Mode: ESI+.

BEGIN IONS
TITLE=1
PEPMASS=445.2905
285.0682 3
221.1505 3
86.0965 3
76.9685 3
72.0809 100 C4H10N+
55.0545 18 C4H7+
END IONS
Likely formula C22H40N2O7 ([M+H]+, ion C22H41N2O7+). A better scan would help confirm this. Confidence 0.91.
Structure candidates for C22H40N2O7 [M+H]+, most likely first: CC(C)CC(O)C(=O)NC(C(=O)OC(C(=O)NC(CC(C)C)C(=O)O)C(C)C)C(C)C: 44%; other: 56%

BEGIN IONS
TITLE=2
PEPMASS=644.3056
545.4990 5
512.5897 6
509.2151 8 C29H33O8+
467.2087 8
449.1960 7 C27H29O6+
417.1685 20
399.1585 23
389.1748 20 C25H25O4+
375.1539 5
371.1626 24
361.1782 8
343.1670 8
323.1267 42 C20H19O4+
321.1480 9 C21H21O3+
304.2552 7
295.1340 8
293.1525 6 C20H21O2+
277.1214 4 C19H17O2+
273.1098 17
267.1367 5
265.1227 6 C18H17O2+
257.1174 7 C16H17O3+
255.1016 20 C16H15O3+
227.1054 18
225.0912 8 C15H13O2+
213.0913 7 C14H13O2+
197.0952 5 C14H13O+
195.1013 79 C11H15O3+
185.0964 5 C13H13O+
177.0906 6 C11H13O2+
163.0753 31 C10H11O2+
159.0795 6 C11H11O+
153.0900 6
95.0492 100 C6H7O+
83.0491 75 C5H7O+
55.0544 26 C4H7+
END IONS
Likely CC=C(C)C(=O)OC1C2(O)CC3=C4CC(=O)OC(c5ccoc5)C4(C)CCC3C(C)(C2=O)C(C(OC(C)=O)C(=O)OC)C1(C)C or a close isomer (C34H42O11, [M+NH4]+). Confidence 0.72.
Structure candidates for C34H42O11 [M+NH4]+, most likely first: CC=C(C)C(=O)OC1C2(O)CC3=C4CC(=O)OC(c5ccoc5)C4(C)CCC3C(C)(C2=O)C(C(OC(C)=O)C(=O)OC)C1(C)C: 36%; CC=C(C)C(=O)OC1C2(OC(C)=O)CC3(O)C4=CC(=O)OC(c5ccoc5)C4(C)CCC3C(C)(C2=O)C(CC(=O)OC)C1(C)C: 8%; other: 56%

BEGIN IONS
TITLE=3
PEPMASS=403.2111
388.1866 5
371.1842 6 C22H27O5+
356.1620 8
341.1375 20 C20H21O5+
340.1666 86 C21H24O4+•
331.1172 13 C18H19O6+
325.1430 80 C20H21O4+
317.1019 6 C17H17O6+
315.1227 7 C18H19O5+
313.1433 7 C19H21O4+
303.0856 8 C16H15O6+
302.1146 100 C17H18O5+•
301.1068 45 C17H17O5+
300.0989 5
299.0911 7
297.1482 7 C19H21O3+
287.0912 85 C16H15O5+
286.0836 32 C16H14O5+•
285.1120 6 C17H17O4+
285.0753 6
284.1042 12 C17H16O4+•
283.0970 7
273.1115 16 C16H17O4+
272.1039 6
271.0963 39 C16H15O4+
271.0605 10
270.0887 16 C16H14O4+•
269.0811 13
268.0730 8
258.0886 12 C15H14O4+•
257.0804 9 C15H13O4+
243.0650 7 C14H11O4+
242.0934 25 C15H14O3+•
241.0856 9 C15H13O3+
227.0701 19 C14H11O3+
181.0858 6 C10H13O3+
END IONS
Likely Schisanhenol, COc1cc2c(c(O)c1OC)-c1c(cc(OC)c(OC)c1OC)CC(C)C(C)C2 or a close isomer (C23H30O6, [M+H]+). Confidence 0.78.
Structure candidates for C23H30O6 [M+H]+, most likely first: Schisanhenol, COc1cc2c(c(O)c1OC)-c1c(cc(OC)c(OC)c1OC)CC(C)C(C)C2: 36%; Gomisin K2, (+)-, COc1cc2c(c(OC)c1OC)-c1c(cc(O)c(OC)c1OC)CC(C)C(C)C2: 22%; other: 42%

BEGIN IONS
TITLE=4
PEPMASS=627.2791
407.1844 9 C25H27O5+
399.1577 10
389.1741 23 C25H25O4+
371.1644 13 C25H23O3+
361.1788 8 C24H25O3+
343.1684 7 C24H23O2+
323.1261 28
295.1332 10 C19H19O3+
273.1124 12 C16H17O4+
257.1154 8
255.1030 8
249.1270 5 C18H17O+
227.1041 8
225.0907 6 C15H13O2+
221.1553 9
215.1071 6 C14H15O2+
199.1128 7
195.1013 51 C11H15O3+
191.0696 6 C11H11O3+
168.7916 6
163.0753 45 C10H11O2+
144.0403 6
103.9395 6
95.0493 100 C6H7O+
95.0126 8 C5H3O2+
83.0492 90 C5H7O+
67.0542 21 C5H7+
55.0546 41 C4H7+
END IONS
Likely CC=C(C)C(=O)OC1C2(O)CC3=C4CC(=O)OC(c5ccoc5)C4(C)CCC3C(C)(C2=O)C(C(OC(C)=O)C(=O)OC)C1(C)C or a close isomer (C34H42O11, [M+H]+). Confidence 0.71.
Structure candidates for C34H42O11 [M+H]+, most likely first: CC=C(C)C(=O)OC1C2(O)CC3=C4CC(=O)OC(c5ccoc5)C4(C)CCC3C(C)(C2=O)C(C(OC(C)=O)C(=O)OC)C1(C)C: 25%; CC=C(C)C(=O)OC1C2(OC(C)=O)CC3(O)C4=CC(=O)OC(c5ccoc5)C4(C)CCC3C(C)(C2=O)C(CC(=O)OC)C1(C)C: 3%; other: 72%

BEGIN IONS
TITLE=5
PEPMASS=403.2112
325.1432 25 C20H21O4+
301.0706 6
287.0911 44 C16H15O5+
286.0833 9
285.0755 8
283.0963 7
272.0680 19 C15H12O5+•
271.0966 36 C16H15O4+
271.0603 17
270.0889 6
269.0809 32
268.0730 7
259.0965 14 C15H15O4+
258.0885 8
257.0804 19 C15H13O4+
256.0727 21 C15H12O4+•
255.1014 10 C16H15O3+
255.0652 15
244.0729 12 C14H12O4+•
243.0651 28 C14H11O4+
242.0937 12 C15H14O3+•
241.0858 35 C15H13O3+
240.0780 15 C15H12O3+•
239.0701 8
229.0859 7 C14H13O3+
228.0780 21 C14H12O3+•
227.0701 100 C14H11O3+
226.0624 12 C14H10O3+•
225.0547 10
215.0702 12 C13H11O3+
213.0907 14 C14H13O2+
213.0547 11 C13H9O3+
211.0756 11 C14H11O2+
199.0754 34 C13H11O2+
198.0675 10 C13H10O2+•
197.0599 13 C13H9O2+
END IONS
Likely Schisanhenol, COc1cc2c(c(O)c1OC)-c1c(cc(OC)c(OC)c1OC)CC(C)C(C)C2 or a close isomer (C23H30O6, [M+H]+). Confidence 0.81.
Structure candidates for C23H30O6 [M+H]+, most likely first: Schisanhenol, COc1cc2c(c(O)c1OC)-c1c(cc(OC)c(OC)c1OC)CC(C)C(C)C2: 49%; Gomisin K2, (+)-, COc1cc2c(c(OC)c1OC)-c1c(cc(O)c(OC)c1OC)CC(C)C(C)C2: 7%; CCCc1cc(OC)c2c(c1O)-c1c(cc(OC)c(OC)c1OC)CCC2OC: 6%; other: 38%

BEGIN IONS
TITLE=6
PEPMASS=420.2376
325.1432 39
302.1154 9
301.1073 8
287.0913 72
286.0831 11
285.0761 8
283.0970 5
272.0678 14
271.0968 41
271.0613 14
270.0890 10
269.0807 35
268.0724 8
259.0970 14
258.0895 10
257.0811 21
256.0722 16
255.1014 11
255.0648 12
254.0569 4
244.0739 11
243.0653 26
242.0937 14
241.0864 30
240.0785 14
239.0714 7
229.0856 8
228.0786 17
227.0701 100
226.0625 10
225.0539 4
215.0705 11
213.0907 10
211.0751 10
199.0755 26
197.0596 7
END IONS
[M+NH4]+ of C23H30O6: Schisanhenol, COc1cc2c(c(O)c1OC)-c1c(cc(OC)c(OC)c1OC)CC(C)C(C)C2, or an isomer much like it. Some main peaks are unassigned, so the spectrum may be mixed.

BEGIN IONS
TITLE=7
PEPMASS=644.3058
417.1712 20
371.1638 23
361.1817 16
323.1292 19
195.1012 71 C11H15O3+
163.0746 23 C10H11O2+
149.0967 12 C10H13O+
95.0491 81 C6H7O+
83.0491 100 C5H7O+
55.0546 17 C4H7+
END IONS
Likely CC=C(C)C(=O)OC1C2(O)CC3=C4CC(=O)OC(c5ccoc5)C4(C)CCC3C(C)(C2=O)C(C(OC(C)=O)C(=O)OC)C1(C)C or a close isomer (C34H42O11, [M+NH4]+). Confidence 0.71.
Structure candidates for C34H42O11 [M+NH4]+, most likely first: CC=C(C)C(=O)OC1C2(O)CC3=C4CC(=O)OC(c5ccoc5)C4(C)CCC3C(C)(C2=O)C(C(OC(C)=O)C(=O)OC)C1(C)C: 28%; CC=C(C)C(=O)OC1C2(OC(C)=O)CC3(O)C4=CC(=O)OC(c5ccoc5)C4(C)CCC3C(C)(C2=O)C(CC(=O)OC)C1(C)C: 6%; other: 66%

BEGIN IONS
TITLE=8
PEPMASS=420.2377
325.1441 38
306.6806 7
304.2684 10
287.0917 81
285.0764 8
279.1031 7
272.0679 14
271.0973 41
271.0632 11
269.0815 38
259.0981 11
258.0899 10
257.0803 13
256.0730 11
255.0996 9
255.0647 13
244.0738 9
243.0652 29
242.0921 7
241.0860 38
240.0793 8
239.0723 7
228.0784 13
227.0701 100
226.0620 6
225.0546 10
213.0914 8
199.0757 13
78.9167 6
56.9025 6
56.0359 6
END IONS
[M+NH4]+ of C23H30O6: Schisanhenol, COc1cc2c(c(O)c1OC)-c1c(cc(OC)c(OC)c1OC)CC(C)C(C)C2, or an isomer much like it. Some main peaks are unassigned, so the spectrum may be mixed.

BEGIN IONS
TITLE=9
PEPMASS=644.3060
304.2435 100
163.0758 64 C10H11O2+
133.0314 52
107.0862 65 C8H11+
98.9103 45
95.0490 98 C6H7O+
89.9892 48
67.0543 78 C5H7+
END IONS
Composition C34H46NO11+; not identified further. A better scan would help confirm this. Confidence 0.98.

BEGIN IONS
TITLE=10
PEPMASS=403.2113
403.2116 10 C23H31O6+ precursor
388.1876 25 C22H28O6+•
373.1647 3
372.1928 13 C22H28O5+•
371.1851 29 C22H27O5+
357.1704 3
356.1612 8
341.1375 9 C20H21O5+
340.1668 100 C21H24O4+•
339.1595 3
333.1327 14 C18H21O6+
331.1174 5 C18H19O6+
325.1425 11 C20H21O4+
318.1096 3
315.1228 5 C18H19O5+
302.1147 93 C17H18O5+•
301.1070 41 C17H17O5+
287.0917 9 C16H15O5+
286.0838 17 C16H14O5+•
284.1050 4
273.1125 10 C16H17O4+
271.0956 8 C16H15O4+
270.0880 7
258.0894 4
242.0937 10
241.0859 3
181.0870 3
167.0695 3
END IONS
Likely Schisanhenol, COc1cc2c(c(O)c1OC)-c1c(cc(OC)c(OC)c1OC)CC(C)C(C)C2 (C23H30O6, [M+H]+). Class: Tannins. Confidence 0.72.
Structure candidates for C23H30O6 [M+H]+, most likely first: Schisanhenol, COc1cc2c(c(O)c1OC)-c1c(cc(OC)c(OC)c1OC)CC(C)C(C)C2: 72%; Gomisin K2, (+)-, COc1cc2c(c(OC)c1OC)-c1c(cc(O)c(OC)c1OC)CC(C)C(C)C2: 13%; other: 15%

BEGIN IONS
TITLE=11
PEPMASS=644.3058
221.1617 52
221.1386 52 C10H21O5+
211.9014 47
195.1012 100 C11H15O3+
163.0752 66 C10H11O2+
159.0806 48 C11H11O+
95.0490 81 C6H7O+
83.0488 72 C5H7O+
59.0568 41
END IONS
Composition C34H46NO11+; not identified further. A better scan would help confirm this. Confidence 0.98.

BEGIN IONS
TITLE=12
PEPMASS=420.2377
388.1876 10 C22H28O6+•
371.1860 8 C22H27O5+
341.1382 8
340.1663 100 C21H24O4+•
331.1143 10
325.1428 35 C20H21O4+
302.1158 98 C17H18O5+•
301.1086 46
287.0905 38
273.1119 11 C16H17O4+
271.0964 33
270.0864 8
239.0684 6
228.8600 6
221.1496 9
63.0786 6
END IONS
Likely Schisanhenol, COc1cc2c(c(O)c1OC)-c1c(cc(OC)c(OC)c1OC)CC(C)C(C)C2 or a close isomer (C23H30O6, [M+NH4]+). Confidence 0.90.
Structure candidates for C23H30O6 [M+NH4]+, most likely first: Schisanhenol, COc1cc2c(c(O)c1OC)-c1c(cc(OC)c(OC)c1OC)CC(C)C(C)C2: 17%; Gomisin K2, (+)-, COc1cc2c(c(OC)c1OC)-c1c(cc(O)c(OC)c1OC)CC(C)C(C)C2: 11%; other: 72%

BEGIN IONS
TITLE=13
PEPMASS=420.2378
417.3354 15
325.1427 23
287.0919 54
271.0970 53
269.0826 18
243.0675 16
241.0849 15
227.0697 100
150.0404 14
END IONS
[M+NH4]+ of C23H30O6; best candidate, uncertain: Schisanhenol, COc1cc2c(c(O)c1OC)-c1c(cc(OC)c(OC)c1OC)CC(C)C(C)C2. Some main peaks are unassigned, so the spectrum may be mixed.

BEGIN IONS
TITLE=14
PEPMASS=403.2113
403.2117 7 C23H31O6+ precursor
388.1871 23 C22H28O6+•
372.1927 12 C22H28O5+•
371.1859 29 C22H27O5+
356.1617 10
341.1387 6 C20H21O5+
340.1667 100 C21H24O4+•
333.1326 14 C18H21O6+
331.1172 5 C18H19O6+
325.1424 15 C20H21O4+
318.1078 2
315.1227 6 C18H19O5+
302.1147 94 C17H18O5+•
301.1071 41 C17H17O5+
287.0922 10 C16H15O5+
286.0832 13 C16H14O5+•
273.1120 10 C16H17O4+
271.0965 6 C16H15O4+
270.0887 7
242.0930 9
215.9960 3
END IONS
Likely Schisanhenol, COc1cc2c(c(O)c1OC)-c1c(cc(OC)c(OC)c1OC)CC(C)C(C)C2 (C23H30O6, [M+H]+). Confidence 0.72.
Structure candidates for C23H30O6 [M+H]+, most likely first: Schisanhenol, COc1cc2c(c(O)c1OC)-c1c(cc(OC)c(OC)c1OC)CC(C)C(C)C2: 72%; Gomisin K2, (+)-, COc1cc2c(c(OC)c1OC)-c1c(cc(O)c(OC)c1OC)CC(C)C(C)C2: 13%; other: 15%

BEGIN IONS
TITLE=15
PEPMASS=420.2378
415.1738 11
388.1804 15
340.1659 82 C21H24O4+•
325.1432 22 C20H21O4+
302.1141 100 C17H18O5+•
301.1065 19
287.0919 22
286.0840 17
271.0962 15
268.1321 9
242.0952 16
221.1529 11 C14H21O2+
210.9699 11
END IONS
Likely Schisanhenol, COc1cc2c(c(O)c1OC)-c1c(cc(OC)c(OC)c1OC)CC(C)C(C)C2 or a close isomer (C23H30O6, [M+NH4]+). Confidence 0.86.
Structure candidates for C23H30O6 [M+NH4]+, most likely first: Schisanhenol, COc1cc2c(c(O)c1OC)-c1c(cc(OC)c(OC)c1OC)CC(C)C(C)C2: 49%; Gomisin K2, (+)-, COc1cc2c(c(OC)c1OC)-c1c(cc(O)c(OC)c1OC)CC(C)C(C)C2: 17%; other: 34%

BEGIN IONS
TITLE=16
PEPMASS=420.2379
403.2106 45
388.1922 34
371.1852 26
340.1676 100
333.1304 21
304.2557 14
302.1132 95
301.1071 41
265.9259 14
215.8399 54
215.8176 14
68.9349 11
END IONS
[M+NH4]+ of C23H30O6: Schisanhenol, COc1cc2c(c(O)c1OC)-c1c(cc(OC)c(OC)c1OC)CC(C)C(C)C2, or an isomer much like it.
